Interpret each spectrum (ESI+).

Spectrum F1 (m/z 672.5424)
[89.061 <5> 102.069 <7> 117.092 <5> 139.075 <10>(C8H11O2+) 149.062 <5> 167.073 <9> 177.057 <5> 185.081 <7>(C9H13O4+) 195.066 <11>(C10H11O4+) 213.076 <100>(C10H13O5+) 214.079 <17> 231.087 <9>(C10H15O6+) 447.355 <5> 575.514 <7>]
Assignment: Best ion formula, uncertain: C38H74NO8+. The call may need more than this one scan. Estimated probability 0.70. Elutes at 6.6 min.
Chance of each structure for C38H70O8 [M+NH4]+: CCCCCCCCCCCCCCCCCCc1ccc(OCCOCCOCCOCCOCCOCCOCCO)cc1: 14%; something else: 86%

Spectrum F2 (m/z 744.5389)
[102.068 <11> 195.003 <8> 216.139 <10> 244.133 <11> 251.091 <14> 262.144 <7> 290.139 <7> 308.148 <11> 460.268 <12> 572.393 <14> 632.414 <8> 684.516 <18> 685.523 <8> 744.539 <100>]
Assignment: Precursor loses C2H4O2 to 684.516. Formula: undetermined. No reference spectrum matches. Elutes at 6.7 min.

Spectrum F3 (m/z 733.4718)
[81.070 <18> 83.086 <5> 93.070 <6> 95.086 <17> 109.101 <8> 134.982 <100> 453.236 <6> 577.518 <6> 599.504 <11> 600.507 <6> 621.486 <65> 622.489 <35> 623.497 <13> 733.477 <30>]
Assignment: Small ions: 109.101 C8H13+, 95.086 C7H11+, 93.070 C7H9+, 81.070 C6H9+. Formula: undetermined. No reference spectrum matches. Elutes at 6.9 min.

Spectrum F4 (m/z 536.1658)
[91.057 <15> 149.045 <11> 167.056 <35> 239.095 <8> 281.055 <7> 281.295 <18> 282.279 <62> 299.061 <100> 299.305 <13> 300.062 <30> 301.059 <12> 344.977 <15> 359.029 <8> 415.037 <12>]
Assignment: Reads as siloxane background ion. Estimated probability 0.95. Elutes at 6.9 min.

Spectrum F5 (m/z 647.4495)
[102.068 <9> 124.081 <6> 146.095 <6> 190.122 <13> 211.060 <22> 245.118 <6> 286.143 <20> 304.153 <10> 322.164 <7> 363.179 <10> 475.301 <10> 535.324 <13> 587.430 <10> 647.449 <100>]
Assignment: Composition C36H64NaO8+; not identified further. A better scan would help confirm this. Elutes at 6.7 min.

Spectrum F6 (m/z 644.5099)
[121.065 <6>(C8H9O+) 139.077 <5> 149.060 <8>(C9H9O2+) 167.070 <10>(C9H11O3+) 177.055 <7>(C10H9O3+) 185.081 <6>(C9H13O4+) 195.065 <13>(C10H11O4+) 211.060 <7>(C10H11O5+) 212.064 <4> 213.076 <100>(C10H13O5+) 214.079 <12> 231.086 <11>(C10H15O6+) 343.212 <4>(C18H31O6+) 447.348 <3>]
Assignment: Likely formula C36H66O8 ([M+NH4]+, ion C36H70NO8+). Estimated probability 0.77. Elutes at 6.7 min.

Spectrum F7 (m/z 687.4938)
[81.070 <35>(C6H9+) 85.102 <16>(C6H13+) 89.061 <18> 95.086 <54>(C7H11+) 102.068 <23> 109.101 <26>(C8H13+) 117.092 <19> 124.082 <20> 133.087 <18> 169.027 <22>(C4H10O5P+) 575.504 <100>(C37H67O4+) 576.506 <39> 577.516 <32> 668.648 <23>]
Assignment: Best ion formula, uncertain: C38H72O8P+. Another ion of the same compound would help confirm this. Estimated probability 0.66. Elutes at 6.7 min.

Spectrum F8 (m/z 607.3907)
[185.060 <4> 262.255 <4> 327.078 <44>(C18H16O4P+) 328.088 <7> 383.139 <45> 384.150 <14>(C22H25O4P+•) 439.204 <60>(C26H32O4P+) 440.208 <24> 478.390 <4> 495.265 <100>(C30H40O4P+) 496.268 <45> 497.276 <5> 551.327 <37>(C34H48O4P+ (loss of C4H8)) 552.342 <17>]
Assignment: Likely formula C38H55O4P ([M+H]+, ion C38H56O4P+). Class: Organic phosphoric acids and derivatives. Estimated probability 0.83. Elutes at 6.9 min.
Chance of each structure for C38H55O4P [M+H]+: CC(C)(C)c1ccc(OP(=O)(Oc2ccc(C(C)(C)C)cc2C(C)(C)C)Oc2ccc(C(C)(C)C)cc2C(C)(C)C)cc1 (in silico): 20%; something else: 80%

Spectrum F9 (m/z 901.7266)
[81.070 <28>(C6H9+) 83.086 <10>(C6H11+) 93.071 <10>(C7H9+) 95.086 <24>(C7H11+) 109.101 <13>(C8H13+) 121.101 <10>(C9H13+) 134.983 <9> 599.515 <9>(C41H68NaO+) 603.534 <30> 605.560 <8> 621.486 <32> 622.489 <11> 733.479 <13> 901.726 <100>(C57H98NaO6+ (precursor))]
Assignment: Best ion formula, uncertain: C57H98NaO6+. Elutes at 6.7 min.

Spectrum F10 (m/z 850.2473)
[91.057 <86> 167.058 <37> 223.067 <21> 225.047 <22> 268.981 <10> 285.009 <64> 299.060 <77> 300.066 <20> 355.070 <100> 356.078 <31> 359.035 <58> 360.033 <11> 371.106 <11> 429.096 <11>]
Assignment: Reads as siloxane background ion. Estimated probability 0.95. Elutes at 6.8 min.

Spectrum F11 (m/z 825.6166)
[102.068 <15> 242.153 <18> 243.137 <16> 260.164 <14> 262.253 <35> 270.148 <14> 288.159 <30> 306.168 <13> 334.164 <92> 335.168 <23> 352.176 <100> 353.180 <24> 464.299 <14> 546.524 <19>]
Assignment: Formula: undetermined. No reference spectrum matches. Elutes at 6.6 min.

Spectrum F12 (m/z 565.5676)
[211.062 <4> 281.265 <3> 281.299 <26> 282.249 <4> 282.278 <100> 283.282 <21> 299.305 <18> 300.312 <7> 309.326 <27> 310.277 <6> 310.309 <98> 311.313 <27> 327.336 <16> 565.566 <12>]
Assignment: Composition C36H73N2O2+; not identified further. A better scan would help confirm this. Elutes at 6.7 min.

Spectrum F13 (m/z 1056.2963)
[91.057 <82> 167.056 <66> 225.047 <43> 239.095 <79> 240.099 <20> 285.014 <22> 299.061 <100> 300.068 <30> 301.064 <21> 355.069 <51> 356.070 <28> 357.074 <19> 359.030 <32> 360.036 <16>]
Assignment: Reads as siloxane background ion. Estimated probability 0.95. Elutes at 6.9 min.

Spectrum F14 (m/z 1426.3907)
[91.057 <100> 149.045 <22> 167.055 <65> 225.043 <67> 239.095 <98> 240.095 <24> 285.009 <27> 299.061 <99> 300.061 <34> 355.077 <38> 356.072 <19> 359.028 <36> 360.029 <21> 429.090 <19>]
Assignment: Reads as siloxane background ion. Estimated probability 0.95. Elutes at 6.8 min.

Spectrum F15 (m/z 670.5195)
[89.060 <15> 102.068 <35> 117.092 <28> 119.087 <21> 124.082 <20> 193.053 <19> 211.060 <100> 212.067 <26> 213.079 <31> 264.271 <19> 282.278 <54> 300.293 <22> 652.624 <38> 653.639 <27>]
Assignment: Small ions: 89.060 C4H9O2+. Formula: undetermined. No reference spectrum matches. Elutes at 6.7 min.

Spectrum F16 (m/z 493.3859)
[77.919 <1> 269.114 <1> 269.140 <6> 381.261 <33>(C20H38NaO5+) 382.263 <12> 493.386 <100>(C28H54NaO5+ (precursor))]
Assignment: Likely formula C28H54O5 ([M+Na]+, ion C28H54NaO5+). Estimated probability 0.83. Elutes at 6.8 min.
Chance of each structure for C28H54O5 [M+Na]+: 2-ethylhexyl 6-[6-(2-ethylhexoxy)-6-oxohexoxy]hexanoate, CCCCC(CC)COC(=O)CCCCCOCCCCCC(=O)OCC(CC)CCCC: 21%; CCCCC(CC)COC(=O)CC(OCC(CC)CCCC)C(=O)OCC(CC)CCCC (in silico): 3%; something else: 76%

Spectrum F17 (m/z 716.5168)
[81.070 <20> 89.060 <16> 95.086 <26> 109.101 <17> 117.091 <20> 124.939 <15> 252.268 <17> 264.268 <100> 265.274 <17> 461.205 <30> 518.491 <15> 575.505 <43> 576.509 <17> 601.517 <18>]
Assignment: Small ions: 117.091 C6H13O2+, 109.101 C8H13+, 95.086 C7H11+, 89.060 C4H9O2+, 81.070 C6H9+. Often a marker: 89.060 (polyethylene glycol unit); isomers are possible. Formula: undetermined. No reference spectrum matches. Elutes at 6.7 min.

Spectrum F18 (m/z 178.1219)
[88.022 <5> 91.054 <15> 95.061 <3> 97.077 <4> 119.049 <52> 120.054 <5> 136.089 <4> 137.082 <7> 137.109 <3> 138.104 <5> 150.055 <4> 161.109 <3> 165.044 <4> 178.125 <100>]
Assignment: Precursor loses C3H9N to 119.049. Small ions: 137.082 C6H9N4+, 91.054 C7H7+. Often a marker: 91.054 (benzyl or tropylium); isomers are possible. Formula: undetermined. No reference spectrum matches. Elutes at 6.6 min.

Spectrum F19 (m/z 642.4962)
[121.065 <8>(C8H9O+) 137.060 <9>(C8H9O2+) 147.044 <5>(C9H7O2+) 149.060 <7>(C9H9O2+) 151.039 <3> 165.055 <18>(C9H9O3+) 167.071 <4> 183.065 <6>(C9H11O4+) 193.049 <21>(C10H9O4+) 195.065 <3> 211.060 <100>(C10H11O5+) 212.064 <13> 213.076 <18>(C10H13O5+) 229.071 <9>(C10H13O6+)]
Assignment: Tentatively 4,6-bis(tridecoxycarbonyl)cyclohexane-1,3-dicarboxylic acid, CCCCCCCCCCCCCOC(=O)C1CC(C(=O)OCCCCCCCCCCCCC)C(C(=O)O)CC1C(=O)O or a related isomer (C36H64O8, [M+NH4]+). Class: Carboxylic acids and derivatives. Estimated probability 0.51. Elutes at 6.7 min.

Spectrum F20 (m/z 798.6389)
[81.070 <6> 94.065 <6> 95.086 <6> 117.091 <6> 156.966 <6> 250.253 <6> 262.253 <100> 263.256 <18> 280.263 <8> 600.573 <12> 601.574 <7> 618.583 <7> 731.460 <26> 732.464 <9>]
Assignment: Small ions: 117.091 C6H13O2+, 95.086 C7H11+, 94.065 C6H8N+, 81.070 C6H9+. Formula: undetermined. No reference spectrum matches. Elutes at 6.6 min.

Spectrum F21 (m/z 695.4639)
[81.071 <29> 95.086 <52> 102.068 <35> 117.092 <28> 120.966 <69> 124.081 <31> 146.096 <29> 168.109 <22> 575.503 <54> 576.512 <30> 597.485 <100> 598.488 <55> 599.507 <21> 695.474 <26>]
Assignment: Likely formula C37H69O8P ([M+Na]+, ion C37H69NaO8P+). Elutes at 6.7 min.

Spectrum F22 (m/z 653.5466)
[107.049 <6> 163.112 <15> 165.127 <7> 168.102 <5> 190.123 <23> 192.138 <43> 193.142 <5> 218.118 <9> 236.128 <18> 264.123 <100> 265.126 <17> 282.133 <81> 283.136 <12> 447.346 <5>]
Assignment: Small ions: 165.127 C11H17O+, 163.112 C11H15O+, 107.049 C7H7O+. Formula: undetermined. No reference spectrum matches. Elutes at 6.8 min.

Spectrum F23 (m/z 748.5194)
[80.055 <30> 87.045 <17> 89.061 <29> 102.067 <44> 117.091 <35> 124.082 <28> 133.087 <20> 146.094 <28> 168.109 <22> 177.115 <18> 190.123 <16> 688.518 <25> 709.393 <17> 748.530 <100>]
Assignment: Small ions: 117.091 C6H13O2+. Formula: undetermined. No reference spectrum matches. Elutes at 6.7 min.

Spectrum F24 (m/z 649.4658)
[139.075 <4>(C8H11O2+) 149.062 <4> 167.073 <6> 185.081 <4>(C9H13O4+) 195.065 <8>(C10H11O4+) 213.076 <29>(C10H13O5+) 286.143 <6> 365.194 <4>(C18H30NaO6+) 477.319 <7>(C26H46NaO6+) 537.340 <11>(C28H50NaO8+) 538.343 <3> 589.446 <8> 590.448 <4> 649.465 <100>(C36H66NaO8+ (precursor))]
Assignment: Likely formula C36H66O8 ([M+Na]+, ion C36H66NaO8+). Class: Carboxylic acids and derivatives. A better scan would help confirm this. Estimated probability 0.87. Elutes at 6.6 min.

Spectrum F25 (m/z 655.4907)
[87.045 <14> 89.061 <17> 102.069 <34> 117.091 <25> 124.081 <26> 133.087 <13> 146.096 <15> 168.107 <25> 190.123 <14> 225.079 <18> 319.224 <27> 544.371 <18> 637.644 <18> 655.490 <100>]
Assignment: Best ion formula, uncertain: C39H68NaO6+. A better scan would help confirm this. Elutes at 6.7 min.

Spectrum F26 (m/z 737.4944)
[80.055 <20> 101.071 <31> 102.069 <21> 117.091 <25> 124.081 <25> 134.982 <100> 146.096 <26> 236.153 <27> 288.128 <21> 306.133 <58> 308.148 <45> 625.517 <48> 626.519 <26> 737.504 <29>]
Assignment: Small ions: 146.096 C10H12N+, 117.091 C6H13O2+, 101.071 C4H9N2O+. Formula: undetermined. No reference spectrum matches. Elutes at 6.8 min.

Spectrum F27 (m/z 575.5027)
[79.055 <16>(C6H7+) 81.070 <94>(C6H9+) 83.086 <34>(C6H11+) 85.101 <34>(C6H13+) 93.071 <15>(C7H9+) 95.086 <100>(C7H11+) 97.101 <24>(C7H13+) 105.001 <53> 109.101 <49>(C8H13+) 119.087 <16> 121.103 <15> 123.117 <22>(C9H15+) 135.119 <16> 575.503 <93>(C37H67O4+ (precursor))]
Assignment: Best ion formula, uncertain: C37H67O4+. The call may need more than this one scan. Estimated probability 0.54. Elutes at 6.7 min.

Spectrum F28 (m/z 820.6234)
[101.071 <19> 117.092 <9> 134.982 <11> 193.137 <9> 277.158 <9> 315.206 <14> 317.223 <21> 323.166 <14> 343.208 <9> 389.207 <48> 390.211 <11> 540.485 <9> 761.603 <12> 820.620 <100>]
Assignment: Best ion formula, uncertain: C48H87NO7P+. A better scan would help confirm this. Elutes at 6.6 min.

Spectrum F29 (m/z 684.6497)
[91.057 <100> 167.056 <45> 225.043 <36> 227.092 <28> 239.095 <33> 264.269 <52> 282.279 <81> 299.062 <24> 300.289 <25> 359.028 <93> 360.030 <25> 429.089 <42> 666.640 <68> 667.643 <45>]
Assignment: Best ion formula, uncertain: C42H86NO5+. Elutes at 6.8 min.

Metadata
Organism or sample type: Zea mays
MS platform: Q-Exactive
Preparation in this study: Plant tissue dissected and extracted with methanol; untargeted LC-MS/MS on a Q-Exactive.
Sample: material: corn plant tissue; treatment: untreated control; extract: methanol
Study: Corn-Bacillus Interaction V
Keywords: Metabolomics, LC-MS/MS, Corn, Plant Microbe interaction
